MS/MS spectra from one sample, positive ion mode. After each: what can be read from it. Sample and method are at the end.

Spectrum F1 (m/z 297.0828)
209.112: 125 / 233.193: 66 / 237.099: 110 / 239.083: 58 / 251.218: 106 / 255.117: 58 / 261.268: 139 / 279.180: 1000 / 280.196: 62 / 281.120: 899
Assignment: Likely siloxane background ion. A better scan would help confirm this. Estimated probability 0.93. Elutes at 388 s.

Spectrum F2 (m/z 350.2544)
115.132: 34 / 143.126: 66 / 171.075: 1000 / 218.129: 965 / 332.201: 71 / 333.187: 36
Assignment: Unassigned. Elutes at 391 s.

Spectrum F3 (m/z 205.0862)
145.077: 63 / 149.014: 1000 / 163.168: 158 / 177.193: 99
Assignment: Best ion formula, uncertain: C12H13O3+. A better scan would help confirm this. Some main peaks are unassigned, so the spectrum may be mixed. Elutes at 406 s.

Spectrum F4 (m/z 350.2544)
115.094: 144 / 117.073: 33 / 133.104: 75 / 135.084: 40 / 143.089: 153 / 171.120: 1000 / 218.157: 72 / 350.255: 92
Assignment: Candidate ion formulas, none certain: C18H40NOS2+ (82% of fragment height). Elutes at 412 s.

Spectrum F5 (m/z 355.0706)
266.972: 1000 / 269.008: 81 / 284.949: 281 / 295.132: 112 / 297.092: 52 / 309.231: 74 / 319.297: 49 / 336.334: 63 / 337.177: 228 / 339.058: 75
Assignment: Likely siloxane background ion. A better scan would help confirm this. Estimated probability 0.93. Elutes at 441 s.

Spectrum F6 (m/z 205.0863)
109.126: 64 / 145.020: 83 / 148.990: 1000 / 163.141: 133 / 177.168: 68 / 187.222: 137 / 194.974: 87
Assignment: Best ion formula, uncertain: C12H13O3+. A better scan would help confirm this. Some main peaks are unassigned, so the spectrum may be mixed. Elutes at 445 s.

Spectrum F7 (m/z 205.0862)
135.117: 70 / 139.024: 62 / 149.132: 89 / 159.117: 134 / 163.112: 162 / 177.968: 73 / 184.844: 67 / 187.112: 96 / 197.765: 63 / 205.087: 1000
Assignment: Best ion formula, uncertain: C12H13O3+. A better scan would help confirm this. Elutes at 465 s.

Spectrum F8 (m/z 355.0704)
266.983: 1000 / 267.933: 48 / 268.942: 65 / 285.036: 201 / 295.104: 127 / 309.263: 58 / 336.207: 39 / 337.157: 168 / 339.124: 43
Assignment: Likely siloxane background ion. A better scan would help confirm this. Estimated probability 0.93. Elutes at 475 s.

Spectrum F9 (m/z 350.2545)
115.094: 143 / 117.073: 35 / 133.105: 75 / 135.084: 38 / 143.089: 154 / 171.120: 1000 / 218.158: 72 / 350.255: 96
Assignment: Candidate ion formulas, none certain: C18H40NOS2+ (81% of fragment height). Elutes at 476 s.

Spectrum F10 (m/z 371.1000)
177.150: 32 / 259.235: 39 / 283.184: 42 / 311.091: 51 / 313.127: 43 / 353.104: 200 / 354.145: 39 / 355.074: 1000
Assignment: Likely siloxane background ion. A better scan would help confirm this. Estimated probability 0.93. Elutes at 480 s.

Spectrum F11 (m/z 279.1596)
149.024: 1000 = C8H5O3+ / 279.157: 46 = C16H23O4+ precursor
Assignment: Ion C16H23O4+, likely [M+H]+ of C16H22O4; structure open. Class: Benzene and substituted derivatives. A better scan would help confirm this. Estimated probability 0.90. Elutes at 493 s.
Structure candidates for C16H22O4 [M+H]+, most likely first: Dibutyl phthalate, CCCCOC(=O)c1ccccc1C(=O)OCCCC (24%); Octyl hydrogen phthalate, CCCCCCCCOC(=O)c1ccccc1C(=O)O (5%); Diisobutyl phthalate, CC(C)COC(=O)c1ccccc1C(=O)OCC(C)C (4%); none of these (67%)

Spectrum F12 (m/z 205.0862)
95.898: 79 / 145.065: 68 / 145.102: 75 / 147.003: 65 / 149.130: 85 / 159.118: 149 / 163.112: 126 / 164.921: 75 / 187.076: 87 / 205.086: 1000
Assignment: Ion C12H13O3+, likely [M+H]+ of C12H12O3; structure open. Elutes at 505 s.

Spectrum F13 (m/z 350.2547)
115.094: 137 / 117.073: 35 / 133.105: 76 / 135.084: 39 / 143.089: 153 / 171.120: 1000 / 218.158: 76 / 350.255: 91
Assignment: Candidate ion formulas, none certain: C18H40NOS2+ (82% of fragment height). Elutes at 505 s.

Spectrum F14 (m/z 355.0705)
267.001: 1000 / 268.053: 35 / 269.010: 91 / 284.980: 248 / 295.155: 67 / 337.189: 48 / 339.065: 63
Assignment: Likely siloxane background ion. A better scan would help confirm this. Estimated probability 0.93. Elutes at 515 s.

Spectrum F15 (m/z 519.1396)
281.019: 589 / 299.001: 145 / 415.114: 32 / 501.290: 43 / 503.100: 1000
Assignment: Likely siloxane background ion. A better scan would help confirm this. Estimated probability 0.93. Elutes at 523 s.

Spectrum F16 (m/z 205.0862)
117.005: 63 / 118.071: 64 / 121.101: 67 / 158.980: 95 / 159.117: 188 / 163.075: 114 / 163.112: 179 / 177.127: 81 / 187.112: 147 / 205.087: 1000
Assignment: Best ion formula, uncertain: C12H13O3+. A better scan would help confirm this. Elutes at 536 s.

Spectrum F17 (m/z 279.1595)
149.024: 1000 = C8H5O3+ / 279.156: 48
Assignment: Ion C16H23O4+, likely [M+H]+ of C16H22O4; structure open. Class: Benzene and substituted derivatives. Estimated probability 0.84. Elutes at 556 s.
Structure candidates for C16H22O4 [M+H]+, most likely first: Dibutyl phthalate, CCCCOC(=O)c1ccccc1C(=O)OCCCC (26%); Diisobutyl phthalate, CC(C)COC(=O)c1ccccc1C(=O)OCC(C)C (6%); Octyl hydrogen phthalate, CCCCCCCCOC(=O)c1ccccc1C(=O)O (5%); none of these (63%)

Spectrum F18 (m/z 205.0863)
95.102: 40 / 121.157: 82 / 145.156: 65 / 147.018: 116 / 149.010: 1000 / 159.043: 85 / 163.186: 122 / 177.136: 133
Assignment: Best ion formula, uncertain: C12H13O3+. A better scan would help confirm this. Some main peaks are unassigned, so the spectrum may be mixed. Elutes at 558 s.

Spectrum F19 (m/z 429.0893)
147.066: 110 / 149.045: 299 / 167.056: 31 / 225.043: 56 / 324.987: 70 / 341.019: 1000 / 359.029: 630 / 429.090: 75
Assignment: Likely siloxane background ion. Estimated probability 0.95. Elutes at 558 s.

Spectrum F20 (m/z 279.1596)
149.024: 1000 = C8H5O3+ / 279.157: 51 = C16H23O4+ precursor
Assignment: Ion C16H23O4+, likely [M+H]+ of C16H22O4; structure open. Class: Benzene and substituted derivatives. Estimated probability 0.85. Elutes at 598 s.
Structure candidates for C16H22O4 [M+H]+, most likely first: Diisobutyl phthalate, CC(C)COC(=O)c1ccccc1C(=O)OCC(C)C (26%); Octyl hydrogen phthalate, CCCCCCCCOC(=O)c1ccccc1C(=O)O (5%); Dibutyl phthalate, CCCCOC(=O)c1ccccc1C(=O)OCCCC (5%); none of these (64%)

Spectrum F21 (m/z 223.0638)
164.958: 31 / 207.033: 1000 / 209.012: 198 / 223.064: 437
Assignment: Likely siloxane background ion. Estimated probability 0.95. Elutes at 613 s.

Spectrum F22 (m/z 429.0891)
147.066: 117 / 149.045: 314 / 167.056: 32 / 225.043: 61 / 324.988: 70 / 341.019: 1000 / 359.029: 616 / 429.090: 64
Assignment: Likely siloxane background ion. Estimated probability 0.95. Elutes at 615 s.

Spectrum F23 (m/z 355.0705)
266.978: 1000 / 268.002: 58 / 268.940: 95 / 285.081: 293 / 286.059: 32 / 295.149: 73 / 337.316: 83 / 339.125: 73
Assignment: Likely siloxane background ion. A better scan would help confirm this. Estimated probability 0.93. Elutes at 618 s.

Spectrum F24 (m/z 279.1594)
149.024: 1000 = C8H5O3+ / 279.156: 46
Assignment: Ion C16H23O4+, likely [M+H]+ of C16H22O4; structure open. Class: Benzene and substituted derivatives. A better scan would help confirm this. Estimated probability 0.73. Elutes at 639 s.
Structure candidates for C16H22O4 [M+H]+, most likely first: Dibutyl phthalate, CCCCOC(=O)c1ccccc1C(=O)OCCCC (27%); Diisobutyl phthalate, CC(C)COC(=O)c1ccccc1C(=O)OCC(C)C (7%); Octyl hydrogen phthalate, CCCCCCCCOC(=O)c1ccccc1C(=O)O (6%); none of these (60%)

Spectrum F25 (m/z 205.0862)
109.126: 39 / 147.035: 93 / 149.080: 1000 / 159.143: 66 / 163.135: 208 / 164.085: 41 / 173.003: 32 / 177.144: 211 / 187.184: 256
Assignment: Best ion formula, uncertain: C12H13O3+. A better scan would help confirm this. Some main peaks are unassigned, so the spectrum may be mixed. Elutes at 641 s.

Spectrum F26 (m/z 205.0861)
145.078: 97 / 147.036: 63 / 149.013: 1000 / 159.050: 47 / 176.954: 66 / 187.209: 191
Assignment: Composition C12H13O3+; not identified further. A better scan would help confirm this. Some main peaks are unassigned, so the spectrum may be mixed. Elutes at 661 s.

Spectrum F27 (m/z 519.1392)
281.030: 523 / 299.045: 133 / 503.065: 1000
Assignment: Likely siloxane background ion. A better scan would help confirm this. Estimated probability 0.93. Elutes at 665 s.

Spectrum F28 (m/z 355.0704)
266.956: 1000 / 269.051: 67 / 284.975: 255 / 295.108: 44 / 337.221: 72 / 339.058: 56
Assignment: Likely inorganic or metal-containing ion. A better scan would help confirm this. Estimated probability 0.76. Elutes at 666 s.

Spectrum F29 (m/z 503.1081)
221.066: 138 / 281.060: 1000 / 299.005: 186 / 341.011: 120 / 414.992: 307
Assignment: Likely siloxane background ion. A better scan would help confirm this. Estimated probability 0.93. Elutes at 669 s.

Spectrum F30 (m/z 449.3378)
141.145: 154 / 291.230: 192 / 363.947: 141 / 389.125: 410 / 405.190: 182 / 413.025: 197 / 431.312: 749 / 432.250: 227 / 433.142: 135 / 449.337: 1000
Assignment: Best ion formula, uncertain: C26H45N2O4+. A better scan would help confirm this. Some main peaks are unassigned, so the spectrum may be mixed. Elutes at 675 s.

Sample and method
MS platform: LTQ Velos ETD
Method: LC-MS/MS lipidomics, positive mode
Run type: blank
Study: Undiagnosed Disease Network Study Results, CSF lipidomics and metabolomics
